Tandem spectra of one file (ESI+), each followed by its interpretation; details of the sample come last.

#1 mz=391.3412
[89.0596, 999];[107.0698, 73] <C4H11O3+>;
[133.0857, 356];[151.0966, 112] <C6H15O4+>;
[195.1225, 451] <C8H19O5+>
What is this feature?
Likely 2-[2-[2-(2-tetradecoxyethoxy)ethoxy]ethoxy]ethanol, CCCCCCCCCCCCCCOCCOCCOCCOCCO or a close isomer (C22H46O5, [M+H]+). Likely class: Organooxygen compounds. Estimated probability 0.72. RT 471 s.
Structure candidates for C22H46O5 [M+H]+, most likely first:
  0.72 2-[2-[2-(2-tetradecoxyethoxy)ethoxy]ethoxy]ethanol, CCCCCCCCCCCCCCOCCOCCOCCOCCO
  0.28 none of these

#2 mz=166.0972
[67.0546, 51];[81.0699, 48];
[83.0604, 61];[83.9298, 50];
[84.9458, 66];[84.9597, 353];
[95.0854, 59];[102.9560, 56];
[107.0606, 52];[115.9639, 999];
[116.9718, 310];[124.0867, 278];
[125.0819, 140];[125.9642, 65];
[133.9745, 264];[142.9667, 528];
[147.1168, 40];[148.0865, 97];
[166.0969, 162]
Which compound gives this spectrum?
Ion formula probably C8H12N3O+. A better scan would help confirm this. Some main peaks are unassigned, so the spectrum may be mixed. RT 473 s.

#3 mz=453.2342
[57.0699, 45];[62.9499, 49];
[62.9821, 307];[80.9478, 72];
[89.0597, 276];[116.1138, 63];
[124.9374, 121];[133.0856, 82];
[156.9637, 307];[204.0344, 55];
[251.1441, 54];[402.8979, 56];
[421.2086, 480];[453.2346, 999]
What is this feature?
Losses from the precursor: CH4O to 421.2086. Low-mass fragments fit 133.0856 C6H13O3+, 89.0597 C4H9O2+, 57.0699 C4H9+. Possible markers: 133.0856 (polyethylene glycol unit), 89.0597 (polyethylene glycol unit). RT 473 s.

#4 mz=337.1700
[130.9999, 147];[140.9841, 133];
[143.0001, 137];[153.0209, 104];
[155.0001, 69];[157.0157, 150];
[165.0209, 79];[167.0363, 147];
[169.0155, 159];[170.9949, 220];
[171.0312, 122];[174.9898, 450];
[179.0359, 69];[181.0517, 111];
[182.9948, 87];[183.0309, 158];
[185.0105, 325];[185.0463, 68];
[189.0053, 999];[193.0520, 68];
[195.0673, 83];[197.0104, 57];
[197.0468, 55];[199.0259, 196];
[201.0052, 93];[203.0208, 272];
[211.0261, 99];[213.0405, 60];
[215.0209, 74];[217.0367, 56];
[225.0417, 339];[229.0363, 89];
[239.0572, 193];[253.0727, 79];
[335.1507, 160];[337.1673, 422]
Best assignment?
Reads as nickel adduct ion (NiC15H35O2S+). Estimated probability 0.66. RT 474 s.

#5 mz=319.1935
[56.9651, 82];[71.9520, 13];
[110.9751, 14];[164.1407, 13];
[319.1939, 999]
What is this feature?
Reads as calcium adduct ion (CaC18H31O2+). A better scan would help confirm this. Estimated probability 0.74. RT 474 s.

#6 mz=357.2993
[55.0547, 118] <C4H7+>;[57.0339, 68] <C3H5O+>;
[57.0703, 434] <C4H9+>;[62.0776, 49];
[63.0692, 52];[67.0545, 480] <C5H7+>;
[69.0701, 645] <C5H9+>;[71.0858, 380] <C5H11+>;
[79.0544, 84] <C6H7+>;[81.0699, 650] <C6H9+>;
[83.0494, 72] <C5H7O+>;[83.0857, 467] <C6H11+>;
[85.1013, 107] <C6H13+>;[93.0699, 272] <C7H9+>;
[95.0854, 751] <C7H11+>;[97.0647, 269] <C6H9O+>;
[97.1012, 429] <C7H13+>;[107.0854, 373] <C8H11+>;
[109.1012, 456] <C8H13+>;[111.0808, 75] <C7H11O+>;
[121.1010, 999] <C9H13+>;[123.1167, 245] <C9H15+>;
[129.0549, 53] <C6H9O3+>;[135.1168, 868] <C10H15+>;
[149.1323, 388] <C11H17+>;[163.1484, 75] <C12H19+>;
[177.1639, 98] <C13H21+>;[184.0730, 122];
[244.0893, 56];[247.2419, 820] <C18H31+>;
[248.2444, 81];[265.2527, 503] <C18H33O+ (loss of C3H8O3)>;
[339.2867, 417];[357.3017, 66] <C21H41O4+ precursor>
Best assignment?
A weak lead: MG 18:1, C21H40O4, [M+H]+. Estimated probability 0.50. RT 475 s.

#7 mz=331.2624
[67.0546, 147] <C5H7+>;[69.0700, 47] <C5H9+>;
[79.0543, 63] <C6H7+>;[81.0699, 227] <C6H9+>;
[83.0855, 46] <C6H11+>;[91.0540, 71] <C7H7+>;
[93.0698, 140] <C7H9+>;[95.0854, 230] <C7H11+>;
[105.0698, 113] <C8H9+>;[107.0853, 85] <C8H11+>;
[109.1011, 163] <C8H13+>;[119.0854, 148] <C9H11+>;
[121.1010, 215] <C9H13+>;[123.1164, 75] <C9H15+>;
[131.0855, 58] <C10H11+>;[133.1009, 196] <C10H13+>;
[135.1167, 165] <C10H15+>;[137.1326, 26] <C10H17+>;
[145.1009, 75] <C11H13+>;[147.1163, 122] <C11H15+>;
[149.1323, 99] <C11H17+>;[159.1166, 49] <C12H15+>;
[161.1323, 184] <C12H17+>;[163.1482, 44] <C12H19+>;
[173.1321, 64] <C13H17+>;[175.1481, 157] <C13H19+>;
[187.1477, 61] <C14H19+>;[189.1629, 98] <C14H21+>;
[203.1803, 104];[235.1691, 53] <C15H23O2+ (loss of C7H12)>;
[247.1680, 43] <C16H23O2+ (loss of C6H12)>;[249.1839, 50] <C16H25O2+ (loss of C6H10)>;
[261.1840, 46] <C17H25O2+ (loss of C5H10)>;[275.1985, 39];
[285.2201, 42] <C20H29O+ (loss of C2H6O)>;[331.2624, 999] <C22H35O2+ precursor>
What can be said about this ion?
A weak lead: FA 22:4;O, C22H36O3, [M+H-H2O]+. Estimated probability 0.84. RT 475 s.

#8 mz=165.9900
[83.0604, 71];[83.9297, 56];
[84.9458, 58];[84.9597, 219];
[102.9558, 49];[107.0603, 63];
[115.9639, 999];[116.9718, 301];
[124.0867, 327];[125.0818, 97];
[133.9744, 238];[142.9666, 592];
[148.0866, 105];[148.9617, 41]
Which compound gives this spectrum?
Reads as inorganic or metal-containing ion. Estimated probability 0.80. RT 476 s.

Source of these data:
Sample origin: Mus musculus
Mass spectrometer: Q Exactive
Preparation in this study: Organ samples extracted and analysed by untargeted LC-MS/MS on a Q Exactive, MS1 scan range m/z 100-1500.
Sex: female
Title: ABX 3D Mouse Plates 22-28
